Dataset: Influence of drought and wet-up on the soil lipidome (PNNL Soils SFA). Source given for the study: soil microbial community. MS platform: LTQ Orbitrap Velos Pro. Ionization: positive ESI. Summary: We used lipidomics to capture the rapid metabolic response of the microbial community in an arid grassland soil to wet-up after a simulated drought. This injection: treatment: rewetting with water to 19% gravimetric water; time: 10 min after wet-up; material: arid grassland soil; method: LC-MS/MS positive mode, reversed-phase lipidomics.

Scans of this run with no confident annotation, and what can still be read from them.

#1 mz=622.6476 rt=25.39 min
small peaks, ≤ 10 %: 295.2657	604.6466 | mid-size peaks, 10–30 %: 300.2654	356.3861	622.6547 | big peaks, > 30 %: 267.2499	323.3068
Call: Tentative composition C41H84NO2+. This scan alone may not settle the call. Much of the strong signal is not assigned to this ion.

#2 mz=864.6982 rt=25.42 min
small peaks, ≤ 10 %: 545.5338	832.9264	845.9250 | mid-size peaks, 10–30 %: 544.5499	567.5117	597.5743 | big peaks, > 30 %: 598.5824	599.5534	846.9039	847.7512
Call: Tentative composition C55H92NO6+. The selected precursor is its M+2 isotope peak.

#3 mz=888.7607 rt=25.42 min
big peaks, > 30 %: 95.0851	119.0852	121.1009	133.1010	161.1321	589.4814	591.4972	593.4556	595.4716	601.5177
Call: Low-mass fragments fit 161.1321 C12H17+, 133.1010 C10H13+, 121.1009 C9H13+, 119.0852 C9H11+, 95.0851 C7H11+. No confident formula. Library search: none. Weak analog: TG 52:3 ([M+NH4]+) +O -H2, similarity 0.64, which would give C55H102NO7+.

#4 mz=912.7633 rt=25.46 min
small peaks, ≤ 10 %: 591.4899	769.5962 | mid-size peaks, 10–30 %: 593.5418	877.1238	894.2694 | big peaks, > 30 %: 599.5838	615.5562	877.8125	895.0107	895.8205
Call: Ion formula C57H102NO7+; adduct and structure open. This scan alone may not settle the call.

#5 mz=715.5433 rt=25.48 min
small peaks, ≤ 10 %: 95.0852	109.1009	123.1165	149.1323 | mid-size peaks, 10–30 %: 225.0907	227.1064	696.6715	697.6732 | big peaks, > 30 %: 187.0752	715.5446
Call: Tentative composition C51H71O2+.
Fragment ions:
715.5446 C51H71O2+ (precursor)
227.1064 C15H15O2+
225.0907 C15H13O2+
187.0752 C12H11O2+
149.1323 C11H17+
123.1165 C9H15+
109.1009 C8H13+
95.0852 C7H11+

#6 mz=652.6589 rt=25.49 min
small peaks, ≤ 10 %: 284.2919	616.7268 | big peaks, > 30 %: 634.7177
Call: Tentative composition C42H86NO3+. Much of the strong signal is not assigned to this ion.

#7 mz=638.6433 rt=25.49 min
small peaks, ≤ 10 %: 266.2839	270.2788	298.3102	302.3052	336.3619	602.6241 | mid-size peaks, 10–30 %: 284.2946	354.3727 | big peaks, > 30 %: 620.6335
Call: Likely the lipid Cer 41:0;O2 (C41H83NO3, [M+H]+).
Fragment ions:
620.6335 C41H82NO2+
602.6241 C41H80NO+
354.3727 C23H48NO+
284.2946 C18H38NO+
266.2839 C18H36N+

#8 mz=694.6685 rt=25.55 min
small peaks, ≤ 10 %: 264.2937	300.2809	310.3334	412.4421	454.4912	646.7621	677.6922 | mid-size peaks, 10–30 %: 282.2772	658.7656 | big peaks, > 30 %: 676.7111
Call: Ion formula C44H88NO4+; adduct and structure open. This scan alone may not settle the call. Much of the strong signal is not assigned to this ion.
